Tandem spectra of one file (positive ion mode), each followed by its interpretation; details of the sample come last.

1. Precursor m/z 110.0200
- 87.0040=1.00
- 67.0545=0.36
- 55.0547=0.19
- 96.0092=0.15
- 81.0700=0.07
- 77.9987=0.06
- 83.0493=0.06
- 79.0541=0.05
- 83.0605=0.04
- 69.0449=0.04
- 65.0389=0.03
Likely magnesium adduct ion: MgC2H4N3O+. A better scan would help confirm this. RT = 3.4 min

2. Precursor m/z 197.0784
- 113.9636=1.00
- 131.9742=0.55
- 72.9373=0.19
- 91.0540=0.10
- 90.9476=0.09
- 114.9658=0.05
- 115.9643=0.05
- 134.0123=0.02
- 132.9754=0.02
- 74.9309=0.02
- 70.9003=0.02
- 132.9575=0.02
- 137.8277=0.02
Likely inorganic or metal-containing ion. RT = 3.4 min

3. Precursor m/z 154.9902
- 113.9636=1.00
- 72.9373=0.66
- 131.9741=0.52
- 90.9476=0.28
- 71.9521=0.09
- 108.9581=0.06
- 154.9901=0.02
Likely inorganic or metal-containing ion. RT = 3.4 min

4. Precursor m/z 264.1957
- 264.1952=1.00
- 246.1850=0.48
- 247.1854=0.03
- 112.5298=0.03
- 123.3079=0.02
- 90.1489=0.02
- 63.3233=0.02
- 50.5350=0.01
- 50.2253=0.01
Composition C16H26NO2+; not identified further. A better scan would help confirm this. RT = 3.5 min.
Fragment ions: 246.1850 = C16H24NO+ (H2O lost); 264.1952 = precursor
Chance of each structure for C16H25NO2 [M+H]+: 33% Fawcettimine, CC1CC2CC(=O)C3CCCN4CCCC23C4(O)C1; 11% Lycodoline, CC1CC2CC(=O)C3CCCN4CCCC2(O)C34C1; 5% CC1CC2CC3OC24C(O)CCN2CCCC3C24C1; 51% not listed

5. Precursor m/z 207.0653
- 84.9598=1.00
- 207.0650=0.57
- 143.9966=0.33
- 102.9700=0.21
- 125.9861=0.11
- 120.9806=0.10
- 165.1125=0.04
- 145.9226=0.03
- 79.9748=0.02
Likely calcium adduct ion: CaC5H15N2O4+. RT = 3.5 min

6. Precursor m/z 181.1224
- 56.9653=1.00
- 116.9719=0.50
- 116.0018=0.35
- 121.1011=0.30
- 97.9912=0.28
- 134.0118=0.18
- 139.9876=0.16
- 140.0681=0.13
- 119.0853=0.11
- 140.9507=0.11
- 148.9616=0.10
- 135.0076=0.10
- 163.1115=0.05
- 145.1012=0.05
Tentative composition C11H17O2+. This ion alone may not settle the call. Some main peaks are unassigned, so the spectrum may be mixed. RT = 3.6 min

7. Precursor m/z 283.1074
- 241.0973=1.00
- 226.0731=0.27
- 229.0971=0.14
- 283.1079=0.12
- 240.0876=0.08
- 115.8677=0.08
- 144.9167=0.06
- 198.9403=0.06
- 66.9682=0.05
Tentative composition C16H15N2O3+. This ion alone may not settle the call. RT = 3.6 min.
Fragment ions: 226.0731 = C13H10N2O2+•; 229.0971 = C13H13N2O2+ (C3H2O lost); 241.0973 = C14H13N2O2+ (C2H2O lost); 283.1079 = precursor

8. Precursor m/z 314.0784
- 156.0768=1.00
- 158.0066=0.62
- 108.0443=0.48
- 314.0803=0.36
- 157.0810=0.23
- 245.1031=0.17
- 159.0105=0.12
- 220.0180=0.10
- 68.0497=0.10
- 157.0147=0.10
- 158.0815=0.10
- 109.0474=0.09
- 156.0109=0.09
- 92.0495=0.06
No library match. No confident formula. Fragments with one fitting formula: 156.0768 C6H10N3O2+, 108.0443 C6H6NO+, 92.0495 C6H6N+, 68.0497 C4H6N+. RT = 3.6 min

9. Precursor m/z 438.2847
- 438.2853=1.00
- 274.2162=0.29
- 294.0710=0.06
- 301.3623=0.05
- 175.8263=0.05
Tentative composition C24H40NO6+. RT = 3.7 min.
Fragment ions: 274.2162 = C18H28NO+; 438.2853 = precursor
Chance of each structure for C24H39NO6 [M+H]+: 20% CCN1CC2(COC)CCC(O)C34C5CC6C(C)C(O)C(O)(C5C6O)C(C(OC)C23)C14; 3% CCN1CC2(COC)CCC(OC)C34C5CC6C(OC)CC(O)(C5C6O)C(C(O)C23)C14; 77% not listed

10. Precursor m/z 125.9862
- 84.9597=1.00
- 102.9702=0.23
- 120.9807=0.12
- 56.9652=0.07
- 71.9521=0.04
Likely calcium adduct ion: CaC3H4NO2+. RT = 3.7 min

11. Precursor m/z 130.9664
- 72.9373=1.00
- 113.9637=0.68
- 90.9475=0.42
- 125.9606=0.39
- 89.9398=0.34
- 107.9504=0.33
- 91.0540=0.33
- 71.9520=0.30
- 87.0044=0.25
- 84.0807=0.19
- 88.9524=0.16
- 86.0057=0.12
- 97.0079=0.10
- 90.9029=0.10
Likely inorganic or metal-containing ion. RT = 3.7 min

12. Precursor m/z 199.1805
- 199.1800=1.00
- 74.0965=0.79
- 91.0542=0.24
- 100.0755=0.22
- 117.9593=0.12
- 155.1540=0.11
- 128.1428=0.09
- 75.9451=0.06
Likely formula C11H22N2O ([M+H]+, ion C11H23N2O+). Likely class: Organic carbonic acids and derivatives. RT = 3.7 min.
Fragment ions: 74.0965 = C4H12N+; 91.0542 = C7H7+; 100.0755 = C5H10NO+ (C6H13N lost); 128.1428 = C8H18N+ (C3H5NO lost); 155.1540 = C9H19N2+ (C2H4O lost); 199.1800 = precursor
Chance of each structure for C11H22N2O [M+H]+: 20% 3-cyclohexyl-1,1-diethylurea, CCN(CC)C(=O)NC1CCCCC1; 80% not listed

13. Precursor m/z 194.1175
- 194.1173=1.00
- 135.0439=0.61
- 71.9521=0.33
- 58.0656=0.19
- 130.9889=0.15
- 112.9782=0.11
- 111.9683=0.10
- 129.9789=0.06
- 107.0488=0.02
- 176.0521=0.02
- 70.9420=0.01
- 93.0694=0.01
Likely formula C11H16NO2 ([M]+, ion C11H16NO2+). RT = 3.7 min.
Fragment ions: 58.0656 = C3H8N+; 135.0439 = C8H7O2+ (C3H9N lost); 194.1173 = precursor
Chance of each structure for C11H16NO2 [M]+: 48% (4-carboxyphenyl)methyl-trimethylazanium, C[N+](C)(C)Cc1ccc(C(=O)O)cc1; 3% (3-carboxyphenyl)methyl-trimethylazanium, C[N+](C)(C)Cc1cccc(C(=O)O)c1; 49% not listed

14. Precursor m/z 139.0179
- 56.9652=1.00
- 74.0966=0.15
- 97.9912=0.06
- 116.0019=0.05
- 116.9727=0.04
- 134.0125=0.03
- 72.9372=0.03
Likely inorganic or metal-containing ion. RT = 3.7 min

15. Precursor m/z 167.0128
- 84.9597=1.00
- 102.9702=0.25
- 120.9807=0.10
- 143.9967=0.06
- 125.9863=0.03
Likely inorganic or metal-containing ion. RT = 3.8 min

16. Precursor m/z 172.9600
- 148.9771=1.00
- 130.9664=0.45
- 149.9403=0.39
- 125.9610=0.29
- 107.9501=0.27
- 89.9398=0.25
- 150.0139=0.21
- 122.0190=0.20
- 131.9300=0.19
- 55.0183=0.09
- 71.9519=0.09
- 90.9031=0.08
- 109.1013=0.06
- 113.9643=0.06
Likely inorganic or metal-containing ion. RT = 3.8 min

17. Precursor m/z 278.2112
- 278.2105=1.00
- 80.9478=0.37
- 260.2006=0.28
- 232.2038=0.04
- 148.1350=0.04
Composition C17H28NO2+; not identified further. A better scan would help confirm this. RT = 3.8 min

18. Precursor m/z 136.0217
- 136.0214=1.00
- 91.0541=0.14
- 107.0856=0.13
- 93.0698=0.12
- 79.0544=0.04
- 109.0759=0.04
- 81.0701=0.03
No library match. No confident formula. RT = 3.8 min

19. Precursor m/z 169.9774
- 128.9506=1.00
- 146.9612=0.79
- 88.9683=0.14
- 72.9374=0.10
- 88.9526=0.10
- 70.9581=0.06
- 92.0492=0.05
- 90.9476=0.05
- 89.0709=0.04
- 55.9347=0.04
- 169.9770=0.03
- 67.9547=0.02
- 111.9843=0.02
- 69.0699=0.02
Likely inorganic or metal-containing ion. RT = 3.8 min

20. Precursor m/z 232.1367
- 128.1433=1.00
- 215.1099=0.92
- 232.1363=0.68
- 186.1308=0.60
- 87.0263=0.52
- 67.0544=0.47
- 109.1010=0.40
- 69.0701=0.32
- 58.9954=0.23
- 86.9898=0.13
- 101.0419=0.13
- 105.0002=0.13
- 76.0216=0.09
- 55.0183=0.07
Likely 2-heptyl-1,3-thiazolidine-4-carboxylic acid, CCCCCCCC1NC(C(=O)O)CS1 (C11H21NO2S, [M+H]+). Likely class: Carboxylic acids and derivatives. RT = 3.9 min.
Fragment ions: 55.0183 = C3H3O+; 58.9954 = C2H3S+; 67.0544 = C5H7+; 69.0701 = C5H9+; 76.0216 = C2H6NS+; 86.9898 = C3H3OS+; 87.0263 = C4H7S+; 101.0419 = C5H9S+; 105.0002 = C3H5O2S+; 109.1010 = C8H13+; 128.1433 = C8H18N+; 186.1308 = C10H20NS+ (CH2O2 lost); 215.1099 = C11H19O2S+ (NH3 lost); 232.1363 = precursor
Chance of each structure for C11H21NO2S [M+H]+: 70% 2-heptyl-1,3-thiazolidine-4-carboxylic acid, CCCCCCCC1NC(C(=O)O)CS1; 3% 2-heptan-3-yl-1,3-thiazolidine-4-carboxylic acid, CCCCC(CC)C1NC(C(=O)O)CS1; 27% not listed

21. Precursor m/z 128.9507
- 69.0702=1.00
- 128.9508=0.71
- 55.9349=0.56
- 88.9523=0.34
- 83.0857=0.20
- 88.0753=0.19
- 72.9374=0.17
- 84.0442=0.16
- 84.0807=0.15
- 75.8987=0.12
Likely iron adduct ion: FeC2H3NO2+. A better scan would help confirm this. RT = 3.9 min

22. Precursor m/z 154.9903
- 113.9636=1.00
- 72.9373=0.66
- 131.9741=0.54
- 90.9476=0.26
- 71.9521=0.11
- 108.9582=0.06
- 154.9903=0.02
Likely inorganic or metal-containing ion. RT = 4.0 min

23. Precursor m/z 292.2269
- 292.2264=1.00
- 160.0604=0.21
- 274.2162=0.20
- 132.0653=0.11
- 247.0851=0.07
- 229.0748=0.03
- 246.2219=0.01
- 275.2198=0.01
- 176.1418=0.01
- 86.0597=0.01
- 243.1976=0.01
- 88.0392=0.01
Tentative composition C18H30NO2+. RT = 4.0 min

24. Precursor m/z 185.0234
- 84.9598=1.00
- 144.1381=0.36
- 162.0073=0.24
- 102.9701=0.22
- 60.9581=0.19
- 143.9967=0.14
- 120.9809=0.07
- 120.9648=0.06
Likely calcium adduct ion: CaC5H9N2O3+. RT = 4.0 min

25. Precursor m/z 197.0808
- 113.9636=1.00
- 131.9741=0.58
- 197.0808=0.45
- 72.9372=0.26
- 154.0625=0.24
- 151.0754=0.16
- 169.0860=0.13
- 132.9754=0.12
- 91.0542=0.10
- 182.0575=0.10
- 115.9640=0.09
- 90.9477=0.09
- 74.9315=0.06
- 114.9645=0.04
Likely formula C10H12O4 ([M+H]+, ion C10H13O4+). Some main peaks are unassigned, so the spectrum may be mixed. RT = 4.0 min

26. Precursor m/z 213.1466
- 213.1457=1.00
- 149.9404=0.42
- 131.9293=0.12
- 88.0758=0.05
Likely inorganic or metal-containing ion. RT = 4.0 min

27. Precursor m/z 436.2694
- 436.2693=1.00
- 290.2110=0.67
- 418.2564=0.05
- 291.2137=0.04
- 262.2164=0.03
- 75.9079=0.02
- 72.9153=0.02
Likely formula C24H37NO6 ([M+H]+, ion C24H38NO6+). RT = 4.0 min.
Fragment ions: 262.2164 = C17H28NO+; 290.2110 = C18H28NO2+; 436.2693 = precursor

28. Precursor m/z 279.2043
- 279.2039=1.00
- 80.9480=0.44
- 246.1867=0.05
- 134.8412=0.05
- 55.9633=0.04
Tentative composition C14H28N2NaO2+. This ion alone may not settle the call. RT = 4.1 min

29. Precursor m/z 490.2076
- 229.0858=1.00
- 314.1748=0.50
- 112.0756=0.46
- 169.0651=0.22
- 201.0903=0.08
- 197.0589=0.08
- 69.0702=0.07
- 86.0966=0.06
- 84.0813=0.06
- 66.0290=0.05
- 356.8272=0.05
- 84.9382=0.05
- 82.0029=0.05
Likely formula C25H31NO9 ([M+H]+, ion C25H32NO9+). Likely class: Organooxygen compounds. RT = 4.1 min.
Fragment ions: 69.0702 = C5H9+; 84.0813 = C5H10N+; 86.0966 = C5H12N+; 112.0756 = C6H10NO+; 169.0651 = C12H9O+; 197.0589 = C13H9O2+; 201.0903 = C13H13O2+; 229.0858 = C14H13O3+; 314.1748 = C19H24NO3+
Chance of each structure for C25H31NO9 [M+H]+: 15% COc1cc(C=CC=CC=CC(=O)N2CCCCC2)ccc1OC1OC(C(=O)O)C(O)C(O)C1O (in silico); 85% not listed

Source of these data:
Species: Homo sapiens
MS platform: Q Exactive
Method: C18 positive mode Q Exactive
Time: Visit1
Sampling clock time: 23:15
Extract: methanol-water (4:1)
Material: blood plasma
Clinical group: sleep deprivation
Study: ONR Primary - Human-Plasma
Tags: GNPS, metabolomics, sleep, humans
